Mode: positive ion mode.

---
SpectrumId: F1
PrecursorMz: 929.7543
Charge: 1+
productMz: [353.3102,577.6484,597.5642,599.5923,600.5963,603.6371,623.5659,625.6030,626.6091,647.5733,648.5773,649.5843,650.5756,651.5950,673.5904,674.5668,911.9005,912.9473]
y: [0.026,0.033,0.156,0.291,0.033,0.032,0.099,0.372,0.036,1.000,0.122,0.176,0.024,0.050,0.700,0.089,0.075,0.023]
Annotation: Likely formula C59H102O6 ([M+Na]+, ion C59H102NaO6+). This scan alone may not settle the call. RT 1649 s.
Peaks: 651.5950 = C41H79O5+

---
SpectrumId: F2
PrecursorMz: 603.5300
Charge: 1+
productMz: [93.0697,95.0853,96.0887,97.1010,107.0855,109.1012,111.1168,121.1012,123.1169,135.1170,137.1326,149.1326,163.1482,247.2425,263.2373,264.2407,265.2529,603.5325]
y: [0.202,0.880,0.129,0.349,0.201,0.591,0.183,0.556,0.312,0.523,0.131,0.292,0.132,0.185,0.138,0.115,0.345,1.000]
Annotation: Tentative formulas, best first: C34H71N2O6+ (score 0.68, explains 87%). Under C34H71N2O6+: fragments: 265.2529 C18H33O+, 263.2373 C18H31O+, 247.2425 C18H31+, 163.1482 C12H19+, 149.1326 C11H17+, 137.1326 C10H17+, 135.1170 C10H15+, 123.1169 C9H15+, 121.1012 C9H13+, 111.1168 C8H15+, 109.1012 C8H13+, 107.0855 C8H11+, 97.1010 C7H13+, 95.0853 C7H11+, 93.0697 C7H9+. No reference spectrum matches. RT 1660 s.

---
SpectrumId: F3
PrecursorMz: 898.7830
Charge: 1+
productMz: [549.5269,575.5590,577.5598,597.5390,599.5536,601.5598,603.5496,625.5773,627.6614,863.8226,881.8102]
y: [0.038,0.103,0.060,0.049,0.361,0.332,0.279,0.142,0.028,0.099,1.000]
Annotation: Tentative composition C57H104NO6+. Much of the strong signal is not assigned to this ion. RT 1644 s.

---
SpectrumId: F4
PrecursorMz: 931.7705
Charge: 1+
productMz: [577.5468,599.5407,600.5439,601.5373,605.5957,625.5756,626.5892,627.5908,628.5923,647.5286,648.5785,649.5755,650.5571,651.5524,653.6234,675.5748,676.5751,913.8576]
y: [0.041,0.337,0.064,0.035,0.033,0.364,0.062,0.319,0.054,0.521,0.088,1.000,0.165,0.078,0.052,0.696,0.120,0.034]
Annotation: Likely formula C59H104O6 ([M+Na]+, ion C59H104NaO6+). This scan alone may not settle the call. RT 1676 s.
Peaks: 599.5407 = C40H71O3+; 625.5756 = C39H77O5+; 627.5908 = C39H79O5+; 676.5751 = C44H77NaO3+•

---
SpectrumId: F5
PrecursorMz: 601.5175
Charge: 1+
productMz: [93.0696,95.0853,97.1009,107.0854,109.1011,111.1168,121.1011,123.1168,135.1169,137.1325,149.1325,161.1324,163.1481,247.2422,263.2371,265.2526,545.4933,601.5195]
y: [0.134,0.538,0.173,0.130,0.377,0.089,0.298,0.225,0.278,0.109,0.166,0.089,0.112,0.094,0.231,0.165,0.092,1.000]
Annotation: Tentative composition C39H69O4+. RT 1658 s.
Peaks: 93.0696 = C7H9+; 95.0853 = C7H11+; 97.1009 = C7H13+; 107.0854 = C8H11+; 109.1011 = C8H13+; 111.1168 = C8H15+; 121.1011 = C9H13+; 123.1168 = C9H15+; 135.1169 = C10H15+; 137.1325 = C10H17+; 149.1325 = C11H17+; 161.1324 = C12H17+; 163.1481 = C12H19+; 247.2422 = C18H31+; 263.2371 = C18H31O+; 265.2526 = C18H33O+; 545.4933 = C36H65O3+; 601.5195 = precursor

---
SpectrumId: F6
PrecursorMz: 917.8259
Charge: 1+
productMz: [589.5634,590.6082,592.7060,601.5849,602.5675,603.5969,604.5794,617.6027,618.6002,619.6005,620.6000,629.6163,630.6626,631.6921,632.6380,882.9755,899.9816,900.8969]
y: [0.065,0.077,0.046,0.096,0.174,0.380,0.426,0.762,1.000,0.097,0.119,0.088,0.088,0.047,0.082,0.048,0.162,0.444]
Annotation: Tentative composition C57H109N2O6+. This ion alone may not settle the call. RT 1693 s.

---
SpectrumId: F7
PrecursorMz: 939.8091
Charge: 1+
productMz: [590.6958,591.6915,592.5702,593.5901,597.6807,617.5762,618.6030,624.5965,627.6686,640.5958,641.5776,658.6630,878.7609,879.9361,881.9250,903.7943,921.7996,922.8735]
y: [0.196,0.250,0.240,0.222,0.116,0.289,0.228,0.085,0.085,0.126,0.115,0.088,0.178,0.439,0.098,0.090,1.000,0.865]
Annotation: Tentative composition C59H107N2O6+. This ion alone may not settle the call. RT 1645 s.
Peaks: 592.5702 = C41H72N2+•; 593.5901 = C42H75N+•; 617.5762 = C43H73N2+; 878.7609 = C57H100NO5+; 903.7943 = C59H103N2O4+; 921.7996 = C59H105N2O5+

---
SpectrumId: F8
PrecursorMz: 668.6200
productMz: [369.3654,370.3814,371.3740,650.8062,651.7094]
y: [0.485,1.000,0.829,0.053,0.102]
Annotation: Tentative composition C41H82NO5+. This scan alone may not settle the call. RT 1701 s.

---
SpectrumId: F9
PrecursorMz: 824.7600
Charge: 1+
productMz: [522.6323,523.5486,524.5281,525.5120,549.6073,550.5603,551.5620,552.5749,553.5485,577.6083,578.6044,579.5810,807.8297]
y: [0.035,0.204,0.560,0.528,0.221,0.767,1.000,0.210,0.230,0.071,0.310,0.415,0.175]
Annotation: Tentative composition C51H100NO6+. The selected precursor is its M+2 isotope peak. RT 1657 s.

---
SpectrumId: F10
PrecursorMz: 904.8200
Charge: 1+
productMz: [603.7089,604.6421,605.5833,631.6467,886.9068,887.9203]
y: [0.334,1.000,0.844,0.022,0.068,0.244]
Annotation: Tentative composition C57H108NO6+. The selected precursor is its M+2 isotope peak. RT 1682 s.

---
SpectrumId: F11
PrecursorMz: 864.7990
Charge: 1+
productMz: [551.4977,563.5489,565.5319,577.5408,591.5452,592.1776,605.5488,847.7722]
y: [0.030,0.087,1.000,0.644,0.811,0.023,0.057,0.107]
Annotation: Ion formula C54H106NO6+; adduct and structure open. RT 1694 s.

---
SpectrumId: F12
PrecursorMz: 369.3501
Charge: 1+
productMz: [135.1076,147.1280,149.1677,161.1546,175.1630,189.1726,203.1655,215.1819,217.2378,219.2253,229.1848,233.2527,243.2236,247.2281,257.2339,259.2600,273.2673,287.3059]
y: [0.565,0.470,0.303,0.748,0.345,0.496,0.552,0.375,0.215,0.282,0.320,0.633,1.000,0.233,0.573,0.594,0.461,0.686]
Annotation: Ion formula C27H45+; adduct and structure open. This scan alone may not settle the call. Much of the strong signal is not assigned to this ion. RT 1670 s.

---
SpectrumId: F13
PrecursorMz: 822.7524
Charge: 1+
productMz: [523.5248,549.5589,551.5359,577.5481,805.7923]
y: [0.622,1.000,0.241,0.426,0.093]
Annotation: Ion formula C51H100NO6+; adduct and structure open. This scan alone may not settle the call. RT 1655 s.

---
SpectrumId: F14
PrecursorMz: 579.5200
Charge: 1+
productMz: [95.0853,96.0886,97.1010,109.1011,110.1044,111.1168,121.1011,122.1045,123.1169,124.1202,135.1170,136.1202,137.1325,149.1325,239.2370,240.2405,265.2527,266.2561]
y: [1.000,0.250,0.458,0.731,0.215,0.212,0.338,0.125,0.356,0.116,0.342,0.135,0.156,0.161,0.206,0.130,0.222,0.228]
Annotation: Low-mass fragments fit 149.1325 C11H17+, 137.1325 C10H17+, 135.1170 C10H15+, 123.1169 C9H15+, 121.1011 C9H13+, 111.1168 C8H15+, 109.1011 C8H13+, 97.1010 C7H13+, 95.0853 C7H11+. Tentative formulas, best first: C34H67N4O3+ (score 0.12, explains 71%). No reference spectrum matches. RT 1686 s.

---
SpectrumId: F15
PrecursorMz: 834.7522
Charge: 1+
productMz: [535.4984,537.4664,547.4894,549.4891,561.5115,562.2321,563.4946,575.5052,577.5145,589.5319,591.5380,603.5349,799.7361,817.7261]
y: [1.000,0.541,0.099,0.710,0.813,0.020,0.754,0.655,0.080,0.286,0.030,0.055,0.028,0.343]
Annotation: Ion formula C52H100NO6+; adduct and structure open. RT 1641 s.

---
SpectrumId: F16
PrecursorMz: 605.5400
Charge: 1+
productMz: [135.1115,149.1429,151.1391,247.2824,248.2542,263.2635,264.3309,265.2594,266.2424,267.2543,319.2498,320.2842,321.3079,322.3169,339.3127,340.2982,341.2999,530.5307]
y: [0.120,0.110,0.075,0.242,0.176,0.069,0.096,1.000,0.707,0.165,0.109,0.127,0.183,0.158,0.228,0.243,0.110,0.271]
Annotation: Tentative composition C39H71O4+. The selected precursor is its M+2 isotope peak. RT 1690 s.

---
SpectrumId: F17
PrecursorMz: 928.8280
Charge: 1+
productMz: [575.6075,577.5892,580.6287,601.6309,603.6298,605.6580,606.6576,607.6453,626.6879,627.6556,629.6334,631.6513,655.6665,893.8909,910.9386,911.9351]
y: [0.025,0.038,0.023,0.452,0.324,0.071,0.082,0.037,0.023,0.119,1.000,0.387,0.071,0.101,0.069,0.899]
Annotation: Ion formula C59H110NO6+; adduct and structure open. This scan alone may not settle the call. RT 1688 s.

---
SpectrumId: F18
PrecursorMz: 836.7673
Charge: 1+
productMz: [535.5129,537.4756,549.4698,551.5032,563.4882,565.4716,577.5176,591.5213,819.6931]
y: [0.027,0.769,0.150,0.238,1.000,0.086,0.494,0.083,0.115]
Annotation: Ion formula C52H102NO6+; adduct and structure open. This scan alone may not settle the call. RT 1670 s.
Peaks: 551.5032 = C35H67O4+; 563.4882 = C35H65NO4+•; 577.5176 = C37H69O4+

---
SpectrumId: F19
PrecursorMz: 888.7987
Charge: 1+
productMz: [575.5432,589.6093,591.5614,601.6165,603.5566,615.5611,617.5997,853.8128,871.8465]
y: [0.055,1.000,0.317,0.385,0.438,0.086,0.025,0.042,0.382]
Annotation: Tentative composition C56H106NO6+. RT 1670 s.

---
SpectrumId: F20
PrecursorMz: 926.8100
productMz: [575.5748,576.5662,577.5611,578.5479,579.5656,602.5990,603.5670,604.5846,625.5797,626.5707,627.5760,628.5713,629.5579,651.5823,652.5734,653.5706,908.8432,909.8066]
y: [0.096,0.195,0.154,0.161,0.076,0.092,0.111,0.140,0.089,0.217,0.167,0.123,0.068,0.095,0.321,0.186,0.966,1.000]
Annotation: Tentative composition C59H106NO6+. The selected precursor is its M+2 isotope peak. RT 1647 s.

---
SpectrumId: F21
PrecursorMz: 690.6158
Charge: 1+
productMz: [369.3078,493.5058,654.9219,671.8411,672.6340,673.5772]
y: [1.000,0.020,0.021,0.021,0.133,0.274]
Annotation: Tentative composition C47H80NO2+. This scan alone may not settle the call. Much of the strong signal is not assigned to this ion. RT 1696 s.

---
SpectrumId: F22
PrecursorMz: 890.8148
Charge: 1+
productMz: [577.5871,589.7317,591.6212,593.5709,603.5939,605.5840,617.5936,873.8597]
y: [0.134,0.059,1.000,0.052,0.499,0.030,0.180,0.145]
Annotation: Ion formula C56H108NO6+; adduct and structure open. This scan alone may not settle the call. RT 1694 s.

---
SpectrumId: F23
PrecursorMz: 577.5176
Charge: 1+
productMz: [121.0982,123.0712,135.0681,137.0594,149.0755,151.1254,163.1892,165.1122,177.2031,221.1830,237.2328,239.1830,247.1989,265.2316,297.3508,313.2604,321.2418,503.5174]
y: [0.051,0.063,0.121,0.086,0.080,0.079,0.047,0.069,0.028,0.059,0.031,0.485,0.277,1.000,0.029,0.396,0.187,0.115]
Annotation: Ion formula C37H69O4+; adduct and structure open. This scan alone may not settle the call. Much of the strong signal is not assigned to this ion. RT 1691 s.

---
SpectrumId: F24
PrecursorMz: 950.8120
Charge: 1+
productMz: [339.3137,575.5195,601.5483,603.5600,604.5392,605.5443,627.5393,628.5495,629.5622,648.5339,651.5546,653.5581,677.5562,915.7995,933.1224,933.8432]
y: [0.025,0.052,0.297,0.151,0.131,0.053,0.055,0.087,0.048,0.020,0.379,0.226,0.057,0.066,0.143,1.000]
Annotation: Tentative composition C61H108NO6+. RT 1646 s.

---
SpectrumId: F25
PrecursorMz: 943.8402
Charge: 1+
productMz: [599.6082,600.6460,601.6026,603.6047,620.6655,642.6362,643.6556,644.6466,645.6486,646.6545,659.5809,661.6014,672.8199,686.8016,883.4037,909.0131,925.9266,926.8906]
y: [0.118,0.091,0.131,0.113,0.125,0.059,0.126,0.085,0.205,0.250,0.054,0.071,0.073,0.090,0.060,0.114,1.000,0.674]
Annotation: Tentative composition C59H111N2O6+. This ion alone may not settle the call. RT 1688 s.

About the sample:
Mass spectrometer: LTQ Velos ETD
Run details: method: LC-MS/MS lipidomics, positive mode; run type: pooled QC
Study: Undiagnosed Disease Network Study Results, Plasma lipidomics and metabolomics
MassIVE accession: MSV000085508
